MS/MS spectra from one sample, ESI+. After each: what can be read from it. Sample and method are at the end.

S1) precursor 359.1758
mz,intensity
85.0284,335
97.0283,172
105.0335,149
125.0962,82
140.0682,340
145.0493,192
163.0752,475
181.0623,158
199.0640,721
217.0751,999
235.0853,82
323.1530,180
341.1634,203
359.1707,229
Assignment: Small ions: 85.0284 C4H5O2+. RT 0.9 min.

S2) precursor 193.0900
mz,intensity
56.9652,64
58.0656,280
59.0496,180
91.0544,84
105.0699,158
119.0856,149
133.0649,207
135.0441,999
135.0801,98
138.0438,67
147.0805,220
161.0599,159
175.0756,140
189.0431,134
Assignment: Small ions: 59.0496 C3H7O+. RT 1.4 min.

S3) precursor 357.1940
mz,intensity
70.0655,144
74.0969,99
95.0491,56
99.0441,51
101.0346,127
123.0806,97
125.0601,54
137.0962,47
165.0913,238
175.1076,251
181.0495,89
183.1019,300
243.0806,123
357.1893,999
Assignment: Small ions: 125.0601 C7H9O2+, 74.0969 C4H12N+, 70.0655 C4H8N+. Possible markers: 70.0655 (proline immonium). Formula candidates: C17H30N2O4P+ (score 0.11, explains 93%). RT 1.4 min.

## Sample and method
Organism or sample type: Homo sapiens
Acquired on: Q Exactive
Run details: method: C18 reverse phase, positive ESI, Q Exactive; time: day 2; extract: ethanol-water (9:1); material: oral cavity swab
Tags: SEED, untargeted metabolomics, fecal
Accession: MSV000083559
